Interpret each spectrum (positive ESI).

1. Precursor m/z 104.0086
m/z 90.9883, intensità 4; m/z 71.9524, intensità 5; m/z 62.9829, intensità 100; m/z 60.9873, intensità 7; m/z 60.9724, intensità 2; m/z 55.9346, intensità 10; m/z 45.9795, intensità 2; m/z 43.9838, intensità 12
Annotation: Reads as inorganic or metal-containing ion.

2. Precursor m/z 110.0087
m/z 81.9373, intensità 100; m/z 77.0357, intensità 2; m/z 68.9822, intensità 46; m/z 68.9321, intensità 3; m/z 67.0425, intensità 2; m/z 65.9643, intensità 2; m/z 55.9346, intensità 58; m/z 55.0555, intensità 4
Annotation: Reads as inorganic or metal-containing ion.

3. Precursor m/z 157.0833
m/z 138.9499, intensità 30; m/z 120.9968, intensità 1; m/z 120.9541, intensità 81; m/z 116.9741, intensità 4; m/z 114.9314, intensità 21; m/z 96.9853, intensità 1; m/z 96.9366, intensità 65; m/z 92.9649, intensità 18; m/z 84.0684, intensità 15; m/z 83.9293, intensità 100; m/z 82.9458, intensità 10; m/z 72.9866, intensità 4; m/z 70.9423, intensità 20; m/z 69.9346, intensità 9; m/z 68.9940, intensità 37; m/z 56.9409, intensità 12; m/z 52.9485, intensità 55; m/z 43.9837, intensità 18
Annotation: Reads as inorganic or metal-containing ion.

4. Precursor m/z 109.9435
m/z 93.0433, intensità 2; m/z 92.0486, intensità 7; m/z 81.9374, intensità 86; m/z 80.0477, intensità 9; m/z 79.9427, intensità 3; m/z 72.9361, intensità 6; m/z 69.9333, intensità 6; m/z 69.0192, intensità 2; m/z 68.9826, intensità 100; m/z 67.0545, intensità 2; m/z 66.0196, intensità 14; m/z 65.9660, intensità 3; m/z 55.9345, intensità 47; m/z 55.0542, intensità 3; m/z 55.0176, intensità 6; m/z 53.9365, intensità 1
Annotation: Reads as inorganic or metal-containing ion.

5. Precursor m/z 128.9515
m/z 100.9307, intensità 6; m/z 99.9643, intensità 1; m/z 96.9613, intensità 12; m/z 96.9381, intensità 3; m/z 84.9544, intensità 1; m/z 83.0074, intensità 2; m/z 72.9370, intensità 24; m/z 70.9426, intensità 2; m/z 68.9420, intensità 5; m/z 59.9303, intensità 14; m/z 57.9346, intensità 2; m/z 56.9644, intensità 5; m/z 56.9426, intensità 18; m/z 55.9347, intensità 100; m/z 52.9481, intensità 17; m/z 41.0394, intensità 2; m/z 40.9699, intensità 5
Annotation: Reads as inorganic or metal-containing ion.

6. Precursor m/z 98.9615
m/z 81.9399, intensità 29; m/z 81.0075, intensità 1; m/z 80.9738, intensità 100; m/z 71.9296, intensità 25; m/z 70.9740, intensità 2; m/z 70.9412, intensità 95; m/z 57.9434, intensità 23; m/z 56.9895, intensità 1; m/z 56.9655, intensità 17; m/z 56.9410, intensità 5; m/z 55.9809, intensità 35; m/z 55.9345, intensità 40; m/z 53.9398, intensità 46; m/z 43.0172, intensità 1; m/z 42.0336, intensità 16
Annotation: Reads as inorganic or metal-containing ion.

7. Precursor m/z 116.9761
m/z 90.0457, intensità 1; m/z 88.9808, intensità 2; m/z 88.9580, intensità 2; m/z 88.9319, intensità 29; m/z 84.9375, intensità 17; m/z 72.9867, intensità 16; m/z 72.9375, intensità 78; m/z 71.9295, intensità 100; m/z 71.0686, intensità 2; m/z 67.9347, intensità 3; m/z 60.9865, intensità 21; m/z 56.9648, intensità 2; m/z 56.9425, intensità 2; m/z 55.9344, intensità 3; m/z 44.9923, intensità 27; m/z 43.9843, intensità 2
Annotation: Reads as inorganic or metal-containing ion.

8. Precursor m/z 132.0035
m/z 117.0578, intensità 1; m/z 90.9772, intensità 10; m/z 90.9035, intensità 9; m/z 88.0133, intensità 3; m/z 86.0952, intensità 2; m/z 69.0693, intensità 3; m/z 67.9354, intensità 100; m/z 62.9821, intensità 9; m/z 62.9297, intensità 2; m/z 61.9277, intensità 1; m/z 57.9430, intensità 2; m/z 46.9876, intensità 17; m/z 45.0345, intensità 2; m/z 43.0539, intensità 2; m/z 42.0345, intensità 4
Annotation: Reads as inorganic or metal-containing ion.

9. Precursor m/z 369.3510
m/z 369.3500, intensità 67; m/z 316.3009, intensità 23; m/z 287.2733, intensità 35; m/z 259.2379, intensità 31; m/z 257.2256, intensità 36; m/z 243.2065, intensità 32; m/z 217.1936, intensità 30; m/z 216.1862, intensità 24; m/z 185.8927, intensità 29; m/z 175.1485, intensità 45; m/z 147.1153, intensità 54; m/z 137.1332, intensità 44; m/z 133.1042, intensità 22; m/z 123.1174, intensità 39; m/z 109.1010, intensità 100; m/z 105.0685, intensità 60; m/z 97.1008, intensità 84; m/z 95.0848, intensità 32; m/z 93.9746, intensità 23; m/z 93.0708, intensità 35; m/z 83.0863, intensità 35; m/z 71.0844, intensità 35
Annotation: Composition C27H45+; not identified further.

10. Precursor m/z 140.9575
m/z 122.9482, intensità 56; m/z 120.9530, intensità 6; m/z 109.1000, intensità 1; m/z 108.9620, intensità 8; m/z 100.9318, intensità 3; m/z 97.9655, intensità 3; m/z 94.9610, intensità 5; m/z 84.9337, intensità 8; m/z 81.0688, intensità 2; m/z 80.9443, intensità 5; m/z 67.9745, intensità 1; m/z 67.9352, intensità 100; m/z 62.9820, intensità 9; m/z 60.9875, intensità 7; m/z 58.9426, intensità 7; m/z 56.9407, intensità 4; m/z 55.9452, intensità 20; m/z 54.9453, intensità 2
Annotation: Reads as inorganic or metal-containing ion.

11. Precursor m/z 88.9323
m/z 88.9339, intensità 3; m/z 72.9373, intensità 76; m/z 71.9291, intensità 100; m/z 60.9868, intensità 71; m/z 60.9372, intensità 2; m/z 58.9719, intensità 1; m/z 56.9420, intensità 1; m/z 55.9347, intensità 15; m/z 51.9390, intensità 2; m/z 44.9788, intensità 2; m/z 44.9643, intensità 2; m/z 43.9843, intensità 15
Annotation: Reads as inorganic or metal-containing ion.

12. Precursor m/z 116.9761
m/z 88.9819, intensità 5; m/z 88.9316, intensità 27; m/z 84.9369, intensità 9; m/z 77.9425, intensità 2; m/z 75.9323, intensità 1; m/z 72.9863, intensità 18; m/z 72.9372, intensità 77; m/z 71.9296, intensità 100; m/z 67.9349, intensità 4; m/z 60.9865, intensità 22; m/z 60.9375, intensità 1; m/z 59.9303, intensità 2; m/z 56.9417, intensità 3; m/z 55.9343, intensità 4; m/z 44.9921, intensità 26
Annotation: Reads as inorganic or metal-containing ion.

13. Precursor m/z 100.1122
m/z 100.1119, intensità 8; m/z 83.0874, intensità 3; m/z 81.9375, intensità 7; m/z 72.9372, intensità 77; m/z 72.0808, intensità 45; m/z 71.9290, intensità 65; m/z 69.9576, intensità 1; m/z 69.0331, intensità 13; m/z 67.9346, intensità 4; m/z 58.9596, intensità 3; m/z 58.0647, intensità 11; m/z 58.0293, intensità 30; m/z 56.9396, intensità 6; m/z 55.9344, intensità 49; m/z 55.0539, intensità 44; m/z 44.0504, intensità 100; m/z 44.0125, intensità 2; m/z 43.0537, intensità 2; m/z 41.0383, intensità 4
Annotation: Ion C6H14N+, likely [M+H]+ of C6H13N; structure open.

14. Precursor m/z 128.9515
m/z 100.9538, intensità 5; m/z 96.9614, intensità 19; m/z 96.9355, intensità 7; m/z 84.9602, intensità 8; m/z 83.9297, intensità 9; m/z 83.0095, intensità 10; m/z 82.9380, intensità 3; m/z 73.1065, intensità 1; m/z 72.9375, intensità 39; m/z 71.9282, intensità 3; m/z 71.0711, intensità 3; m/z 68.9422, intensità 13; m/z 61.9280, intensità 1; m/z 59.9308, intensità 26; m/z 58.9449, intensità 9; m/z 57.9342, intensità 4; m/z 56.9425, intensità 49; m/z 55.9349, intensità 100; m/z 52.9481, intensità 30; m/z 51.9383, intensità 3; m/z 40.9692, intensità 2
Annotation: Reads as inorganic or metal-containing ion.

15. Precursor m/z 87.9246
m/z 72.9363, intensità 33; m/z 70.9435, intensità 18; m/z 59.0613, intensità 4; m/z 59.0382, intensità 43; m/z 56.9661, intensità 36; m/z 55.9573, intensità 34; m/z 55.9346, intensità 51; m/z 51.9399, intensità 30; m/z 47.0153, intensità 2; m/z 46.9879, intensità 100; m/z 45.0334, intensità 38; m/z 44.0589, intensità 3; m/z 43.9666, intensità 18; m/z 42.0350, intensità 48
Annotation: Reads as inorganic or metal-containing ion.

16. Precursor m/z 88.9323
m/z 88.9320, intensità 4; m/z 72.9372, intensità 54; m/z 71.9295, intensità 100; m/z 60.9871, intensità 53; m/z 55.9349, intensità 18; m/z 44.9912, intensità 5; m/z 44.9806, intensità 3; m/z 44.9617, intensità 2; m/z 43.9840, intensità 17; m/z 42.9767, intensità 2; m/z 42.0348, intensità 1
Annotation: Reads as inorganic or metal-containing ion.

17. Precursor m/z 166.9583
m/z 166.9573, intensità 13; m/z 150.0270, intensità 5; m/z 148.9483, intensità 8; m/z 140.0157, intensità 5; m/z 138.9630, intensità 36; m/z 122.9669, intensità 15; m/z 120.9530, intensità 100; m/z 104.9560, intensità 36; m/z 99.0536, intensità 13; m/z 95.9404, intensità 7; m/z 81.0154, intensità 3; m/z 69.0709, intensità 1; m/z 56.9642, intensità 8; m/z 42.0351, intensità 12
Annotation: Reads as inorganic or metal-containing ion.

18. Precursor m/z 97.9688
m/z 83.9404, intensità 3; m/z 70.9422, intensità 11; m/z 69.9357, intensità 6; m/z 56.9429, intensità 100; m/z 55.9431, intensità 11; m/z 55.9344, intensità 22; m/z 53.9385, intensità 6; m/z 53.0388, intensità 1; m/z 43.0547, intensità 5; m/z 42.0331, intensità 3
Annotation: Reads as inorganic or metal-containing ion.

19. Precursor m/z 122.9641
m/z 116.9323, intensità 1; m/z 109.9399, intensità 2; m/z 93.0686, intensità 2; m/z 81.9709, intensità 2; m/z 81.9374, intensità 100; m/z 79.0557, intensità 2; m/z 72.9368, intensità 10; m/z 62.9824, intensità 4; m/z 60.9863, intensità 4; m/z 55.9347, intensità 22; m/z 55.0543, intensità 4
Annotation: Reads as inorganic or metal-containing ion.

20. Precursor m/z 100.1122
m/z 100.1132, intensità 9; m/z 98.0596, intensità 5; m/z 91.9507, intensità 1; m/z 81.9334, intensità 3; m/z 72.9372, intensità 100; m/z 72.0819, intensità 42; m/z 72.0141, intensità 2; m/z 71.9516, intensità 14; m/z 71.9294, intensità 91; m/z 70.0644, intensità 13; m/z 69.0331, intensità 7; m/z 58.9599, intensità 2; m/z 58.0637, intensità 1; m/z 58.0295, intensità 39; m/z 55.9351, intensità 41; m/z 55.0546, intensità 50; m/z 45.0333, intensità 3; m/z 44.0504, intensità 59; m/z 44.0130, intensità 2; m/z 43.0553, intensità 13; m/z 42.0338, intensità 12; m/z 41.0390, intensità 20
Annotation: Ion C6H14N+, likely [M+H]+ of C6H13N; structure open. Much of the strong signal is not assigned to this ion.

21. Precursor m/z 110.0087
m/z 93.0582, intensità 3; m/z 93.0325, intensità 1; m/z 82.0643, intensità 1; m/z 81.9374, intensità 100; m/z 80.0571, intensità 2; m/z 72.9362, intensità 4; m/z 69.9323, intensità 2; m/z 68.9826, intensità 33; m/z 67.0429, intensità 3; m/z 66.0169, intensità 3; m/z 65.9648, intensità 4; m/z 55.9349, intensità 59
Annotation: Reads as inorganic or metal-containing ion.

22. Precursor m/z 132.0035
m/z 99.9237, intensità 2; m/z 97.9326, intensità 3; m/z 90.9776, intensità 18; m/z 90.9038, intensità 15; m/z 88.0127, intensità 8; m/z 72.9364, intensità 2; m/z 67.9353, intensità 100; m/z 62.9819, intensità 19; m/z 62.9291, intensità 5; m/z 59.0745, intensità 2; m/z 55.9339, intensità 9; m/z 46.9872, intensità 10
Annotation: Reads as inorganic or metal-containing ion.

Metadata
Species: Homo sapiens
Instrument: 6545 Q-TOF LC/MS
Dataset: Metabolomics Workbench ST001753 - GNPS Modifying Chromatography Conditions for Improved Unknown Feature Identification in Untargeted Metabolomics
